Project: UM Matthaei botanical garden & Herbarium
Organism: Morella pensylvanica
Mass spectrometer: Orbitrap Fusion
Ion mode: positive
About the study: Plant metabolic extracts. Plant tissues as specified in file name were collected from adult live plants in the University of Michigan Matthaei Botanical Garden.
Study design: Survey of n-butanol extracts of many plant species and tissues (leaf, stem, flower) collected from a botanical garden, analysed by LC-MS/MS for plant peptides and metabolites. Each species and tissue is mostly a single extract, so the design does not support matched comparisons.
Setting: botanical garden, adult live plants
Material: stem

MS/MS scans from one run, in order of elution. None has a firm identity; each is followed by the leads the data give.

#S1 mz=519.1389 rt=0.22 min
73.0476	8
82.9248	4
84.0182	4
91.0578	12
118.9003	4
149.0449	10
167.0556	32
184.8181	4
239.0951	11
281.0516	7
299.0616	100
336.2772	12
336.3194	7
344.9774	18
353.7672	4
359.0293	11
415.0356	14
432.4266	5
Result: Likely siloxane background ion. (p = 0.95)

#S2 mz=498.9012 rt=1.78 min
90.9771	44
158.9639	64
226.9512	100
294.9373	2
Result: Probably not a sample metabolite as such: salt cluster ion, C7H3O10F6Na6+. (p = 0.96)

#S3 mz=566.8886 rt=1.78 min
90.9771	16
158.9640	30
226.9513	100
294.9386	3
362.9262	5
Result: Likely inorganic or metal-containing ion. (p = 0.80)

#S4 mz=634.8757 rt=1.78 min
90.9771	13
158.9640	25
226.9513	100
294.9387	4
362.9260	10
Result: Likely inorganic or metal-containing ion. (p = 0.80)

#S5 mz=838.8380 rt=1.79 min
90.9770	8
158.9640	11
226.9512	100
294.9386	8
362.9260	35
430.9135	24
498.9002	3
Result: Probably not a sample metabolite as such: salt cluster ion, C12H8O20F6Na11+. (p = 0.89)

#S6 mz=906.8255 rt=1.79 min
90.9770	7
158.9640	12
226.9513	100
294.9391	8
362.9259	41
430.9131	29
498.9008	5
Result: Probably not a sample metabolite as such: salt cluster ion, C13H13O26Na14+. (p = 0.90)

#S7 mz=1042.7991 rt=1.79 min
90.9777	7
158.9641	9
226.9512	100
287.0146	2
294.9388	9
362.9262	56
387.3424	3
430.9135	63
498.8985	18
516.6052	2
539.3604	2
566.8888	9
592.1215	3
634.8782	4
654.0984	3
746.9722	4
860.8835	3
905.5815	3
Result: Probably not a sample metabolite as such: salt cluster ion, C15H13O28F3Na15+. (p = 0.95)

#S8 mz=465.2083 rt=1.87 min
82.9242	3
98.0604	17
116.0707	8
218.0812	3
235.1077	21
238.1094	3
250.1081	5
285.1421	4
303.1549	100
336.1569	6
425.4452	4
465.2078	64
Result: [M+H]+ of C19H32N2O11; a weak lead is COC1=C(NC(CCC(N)=O)COC2OC(CO)C(O)C(O)C2O)CC(O)(CO)CC1=O or something close to it. (p = 0.51).
Ranked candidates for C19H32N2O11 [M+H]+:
38% COC1=C(NC(CCC(N)=O)COC2OC(CO)C(O)C(O)C2O)CC(O)(CO)CC1=O
18% COC1=C(NC(CCC(N)=O)COC2C(CO)OC(O)C(O)C2O)CC(O)(CO)CC1=O
3% COC1=C(NC(CO)CCC(N)=O)CC(CO)(OC2C(CO)OC(O)C(O)C2O)CC1=O
41% something else
Fragment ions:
m/z 465.2078 C19H33N2O11+ (precursor)
m/z 303.1549 C13H23N2O6+
m/z 250.1081 C13H16NO4+
m/z 235.1077 C12H15N2O3+
m/z 116.0707 C5H10NO2+
m/z 98.0604 C5H8NO+

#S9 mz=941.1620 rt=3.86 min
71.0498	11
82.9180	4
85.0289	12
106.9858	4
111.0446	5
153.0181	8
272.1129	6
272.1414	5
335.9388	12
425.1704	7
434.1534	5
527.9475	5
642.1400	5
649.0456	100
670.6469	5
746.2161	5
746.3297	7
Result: Fragments with one fitting formula: 111.0446 C6H7O2+, 85.0289 C4H5O2+, 71.0498 C4H7O+.

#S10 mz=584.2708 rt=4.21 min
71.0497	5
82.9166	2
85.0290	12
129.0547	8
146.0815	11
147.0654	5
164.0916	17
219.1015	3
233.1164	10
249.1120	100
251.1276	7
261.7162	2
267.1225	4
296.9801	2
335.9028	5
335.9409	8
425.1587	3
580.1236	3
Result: [M+NH4]+ of C28H38O12; a weak lead is COc1cc(C2c3c(cc(OC)c(O)c3OC)CC(CO)C2COC2OC(C)C(O)C(O)C2O)cc(OC)c1O or something close to it. Class: Lignan glycosides. (p = 0.52).
Fragment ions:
m/z 251.1276 C14H19O4+
m/z 249.1120 C14H17O4+
m/z 233.1164 C14H17O3+
m/z 164.0916 C6H14NO4+
m/z 147.0654 C6H11O4+
m/z 129.0547 C6H9O3+
m/z 85.0290 C4H5O2+
m/z 71.0497 C4H7O+

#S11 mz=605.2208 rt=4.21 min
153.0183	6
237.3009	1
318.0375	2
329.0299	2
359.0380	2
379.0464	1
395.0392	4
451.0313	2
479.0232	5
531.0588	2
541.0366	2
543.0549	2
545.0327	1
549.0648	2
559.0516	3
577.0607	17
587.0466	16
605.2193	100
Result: Ion formula C28H38NaO13+; adduct and structure open. A better scan would help confirm this.

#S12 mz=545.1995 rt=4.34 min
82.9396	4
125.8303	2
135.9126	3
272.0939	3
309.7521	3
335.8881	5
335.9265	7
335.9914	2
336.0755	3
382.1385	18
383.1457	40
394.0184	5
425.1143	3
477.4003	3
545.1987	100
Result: Best ion formula, uncertain: C26H34NaO11+. (p = 0.86).
Fragment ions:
m/z 545.1987 C26H34NaO11+ (precursor)
m/z 383.1457 C20H24NaO6+
m/z 382.1385 C20H23NaO6+•

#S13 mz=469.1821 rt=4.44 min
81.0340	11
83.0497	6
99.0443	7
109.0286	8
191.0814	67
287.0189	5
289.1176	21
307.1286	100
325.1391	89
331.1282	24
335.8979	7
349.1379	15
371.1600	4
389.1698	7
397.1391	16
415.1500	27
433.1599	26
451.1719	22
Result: Best ion formula, uncertain: C21H29N2O10+. (p = 0.85).
Fragment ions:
m/z 451.1719 C21H27N2O9+ (loss of H2O)
m/z 433.1599 C21H25N2O8+ (loss of 2 H2O)
m/z 415.1500 C21H23N2O7+ (loss of 3 H2O)
m/z 397.1391 C21H21N2O6+ (loss of H8O4)
m/z 389.1698 C20H25N2O6+ (loss of CH4O4)
m/z 371.1600 C20H23N2O5+ (loss of CH6O5)
m/z 331.1282 C17H19N2O5+
m/z 325.1391 C15H21N2O6+
m/z 307.1286 C15H19N2O5+
m/z 289.1176 C15H17N2O4+
m/z 191.0814 C10H11N2O2+
m/z 109.0286 C6H5O2+
m/z 99.0443 C5H7O2+
m/z 83.0497 C5H7O+
m/z 81.0340 C5H5O+

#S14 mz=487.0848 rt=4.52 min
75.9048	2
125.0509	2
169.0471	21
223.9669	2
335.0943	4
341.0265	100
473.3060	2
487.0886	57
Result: [M+Na]+ of C21H20O12; probably Myricitrin, CC1OC(Oc2c(-c3cc(O)c(O)c(O)c3)oc3cc(O)cc(O)c3c2=O)C(O)C(O)C1O or a near isomer. Class: Flavonoids. (p = 0.81).
Ranked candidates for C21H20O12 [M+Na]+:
81% Myricitrin, CC1OC(Oc2c(-c3cc(O)c(O)c(O)c3)oc3cc(O)cc(O)c3c2=O)C(O)C(O)C1O
19% something else
Fragment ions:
m/z 487.0886 C21H20NaO12+ (precursor)
m/z 341.0265 C15H10NaO8+
m/z 169.0471 C6H10NaO4+

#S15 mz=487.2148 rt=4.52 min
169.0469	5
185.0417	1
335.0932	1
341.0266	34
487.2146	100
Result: Ion formula C21H36NaO11+; adduct and structure open. A better scan would help confirm this.

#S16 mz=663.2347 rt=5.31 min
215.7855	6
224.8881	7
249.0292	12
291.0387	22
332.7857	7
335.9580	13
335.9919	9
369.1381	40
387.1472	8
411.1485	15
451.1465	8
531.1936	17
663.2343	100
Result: Mass differences fit C5H8O4 to 531.1936. Ranked ion formulas (unconfirmed): C29H45O13P2+ (score 0.22, explains 82%).

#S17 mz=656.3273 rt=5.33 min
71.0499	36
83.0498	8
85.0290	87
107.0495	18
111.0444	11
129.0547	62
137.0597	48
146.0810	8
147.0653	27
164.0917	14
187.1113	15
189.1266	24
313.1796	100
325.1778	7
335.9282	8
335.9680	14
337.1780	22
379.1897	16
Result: Ion C32H50NO13+, likely [M+NH4]+ of C32H46O13; structure open. (p = 0.72).
Fragment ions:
m/z 313.1796 C20H25O3+
m/z 187.1113 C13H15O+
m/z 164.0917 C6H14NO4+
m/z 147.0653 C6H11O4+
m/z 137.0597 C8H9O2+
m/z 129.0547 C6H9O3+
m/z 111.0444 C6H7O2+
m/z 107.0495 C7H7O+
m/z 85.0290 C4H5O2+
m/z 83.0498 C5H7O+
m/z 71.0499 C4H7O+

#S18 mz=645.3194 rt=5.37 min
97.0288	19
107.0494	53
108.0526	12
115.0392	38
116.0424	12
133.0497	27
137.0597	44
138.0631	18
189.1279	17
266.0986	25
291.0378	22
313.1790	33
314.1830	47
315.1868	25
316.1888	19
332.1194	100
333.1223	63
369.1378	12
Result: Fragments with one fitting formula: 115.0392 C5H7O3+, 107.0494 C7H7O+, 97.0288 C5H5O2+.

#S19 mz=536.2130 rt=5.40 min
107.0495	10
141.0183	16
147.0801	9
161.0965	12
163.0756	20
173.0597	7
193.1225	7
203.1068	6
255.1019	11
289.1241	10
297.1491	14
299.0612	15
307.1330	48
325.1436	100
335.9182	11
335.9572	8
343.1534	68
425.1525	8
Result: Ion C26H34NO11+, likely [M+NH4]+ of C26H30O11; structure open. (p = 0.79).
Fragment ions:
m/z 343.1534 C20H23O5+
m/z 325.1436 C20H21O4+
m/z 307.1330 C20H19O3+
m/z 299.0612 C9H15O11+
m/z 297.1491 C19H21O3+
m/z 289.1241 C20H17O2+
m/z 255.1019 C16H15O3+
m/z 203.1068 C13H15O2+
m/z 193.1225 C12H17O2+
m/z 173.0597 C11H9O2+
m/z 163.0756 C10H11O2+
m/z 161.0965 C11H13O+
m/z 147.0801 C10H11O+
m/z 141.0183 C6H5O4+
m/z 107.0495 C7H7O+

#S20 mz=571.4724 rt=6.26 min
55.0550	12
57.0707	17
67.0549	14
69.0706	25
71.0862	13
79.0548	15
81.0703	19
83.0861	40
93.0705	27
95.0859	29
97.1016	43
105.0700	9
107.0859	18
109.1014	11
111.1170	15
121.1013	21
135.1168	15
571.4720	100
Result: Best ion formula, uncertain: C37H63O4+.
Fragment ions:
m/z 571.4720 C37H63O4+ (precursor)
m/z 135.1168 C10H15+
m/z 121.1013 C9H13+
m/z 111.1170 C8H15+
m/z 109.1014 C8H13+
m/z 107.0859 C8H11+
m/z 105.0700 C8H9+
m/z 97.1016 C7H13+
m/z 95.0859 C7H11+
m/z 93.0705 C7H9+
m/z 83.0861 C6H11+
m/z 81.0703 C6H9+
m/z 79.0548 C6H7+
m/z 71.0862 C5H11+
m/z 69.0706 C5H9+
m/z 67.0549 C5H7+
m/z 57.0707 C4H9+
m/z 55.0550 C4H7+

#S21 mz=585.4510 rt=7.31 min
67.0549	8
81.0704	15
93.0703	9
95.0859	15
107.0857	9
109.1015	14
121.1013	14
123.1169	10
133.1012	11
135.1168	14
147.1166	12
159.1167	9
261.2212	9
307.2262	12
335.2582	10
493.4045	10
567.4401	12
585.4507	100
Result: Best ion formula, uncertain: C37H61O5+.
Fragment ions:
m/z 585.4507 C37H61O5+ (precursor)
m/z 567.4401 C37H59O4+ (loss of H2O)
m/z 493.4045 C34H53O2+ (loss of C3H8O3)
m/z 335.2582 C21H35O3+
m/z 307.2262 C19H31O3+
m/z 261.2212 C18H29O+
m/z 159.1167 C12H15+
m/z 147.1166 C11H15+
m/z 135.1168 C10H15+
m/z 133.1012 C10H13+
m/z 123.1169 C9H15+
m/z 121.1013 C9H13+
m/z 109.1015 C8H13+
m/z 107.0857 C8H11+
m/z 95.0859 C7H11+
m/z 93.0703 C7H9+
m/z 81.0704 C6H9+
m/z 67.0549 C5H7+

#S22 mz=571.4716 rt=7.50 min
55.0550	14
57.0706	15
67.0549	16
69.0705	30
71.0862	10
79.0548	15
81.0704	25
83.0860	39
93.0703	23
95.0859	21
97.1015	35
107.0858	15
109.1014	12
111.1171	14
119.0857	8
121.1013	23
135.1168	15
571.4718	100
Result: Best ion formula, uncertain: C37H63O4+.
Fragment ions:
m/z 571.4718 C37H63O4+ (precursor)
m/z 135.1168 C10H15+
m/z 121.1013 C9H13+
m/z 119.0857 C9H11+
m/z 111.1171 C8H15+
m/z 109.1014 C8H13+
m/z 107.0858 C8H11+
m/z 97.1015 C7H13+
m/z 95.0859 C7H11+
m/z 93.0703 C7H9+
m/z 83.0860 C6H11+
m/z 81.0704 C6H9+
m/z 79.0548 C6H7+
m/z 71.0862 C5H11+
m/z 69.0705 C5H9+
m/z 67.0549 C5H7+
m/z 57.0706 C4H9+
m/z 55.0550 C4H7+

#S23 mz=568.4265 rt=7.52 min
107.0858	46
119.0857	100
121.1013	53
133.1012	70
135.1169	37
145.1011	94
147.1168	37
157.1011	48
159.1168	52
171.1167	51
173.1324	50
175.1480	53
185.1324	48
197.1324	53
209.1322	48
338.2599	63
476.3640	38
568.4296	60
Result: Best ion formula, uncertain: C40H55O2+. What was isolated is the M+1 isotope of that ion. (p = 0.79)

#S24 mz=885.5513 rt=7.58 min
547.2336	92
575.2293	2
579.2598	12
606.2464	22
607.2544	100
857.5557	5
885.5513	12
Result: [M+H]+ of C55H72N4O6; a weak lead is Pheophytin-b, C=Cc1c(C)c2cc3nc(c4c5[nH]c(cc6nc(cc1[nH]2)C(C=O)=C6CC)c(C)c5C(=O)C4C(=O)OC)C(CCC(=O)OCC=C(C)CCCC(C)CCCC(C)CCCC(C)C)C3C or something close to it. Class: Tetrapyrroles and derivatives. (p = 0.67).
Ranked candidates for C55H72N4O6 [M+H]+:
67% Pheophytin-b, C=Cc1c(C)c2cc3nc(c4c5[nH]c(cc6nc(cc1[nH]2)C(C=O)=C6CC)c(C)c5C(=O)C4C(=O)OC)C(CCC(=O)OCC=C(C)CCCC(C)CCCC(C)CCCC(C)C)C3C
33% something else
Fragment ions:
m/z 885.5513 C55H73N4O6+ (precursor)
m/z 857.5557 C54H73N4O5+ (loss of CO)
m/z 607.2544 C35H35N4O6+
m/z 606.2464 C35H34N4O6+•
m/z 579.2598 C34H35N4O5+
m/z 547.2336 C33H31N4O4+

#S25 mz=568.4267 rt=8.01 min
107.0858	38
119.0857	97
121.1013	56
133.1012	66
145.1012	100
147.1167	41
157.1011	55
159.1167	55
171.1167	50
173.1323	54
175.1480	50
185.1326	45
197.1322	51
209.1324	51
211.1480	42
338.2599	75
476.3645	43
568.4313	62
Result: Fragments with one fitting formula: 173.1323 C13H17+, 171.1167 C13H15+, 159.1167 C12H15+, 157.1011 C12H13+, 147.1167 C11H15+, 145.1012 C11H13+, 133.1012 C10H13+, 121.1013 C9H13+, 119.0857 C9H11+, 107.0858 C8H11+. Ranked ion formulas (unconfirmed): C38H54N3O+ (score 0.15, explains 100%).
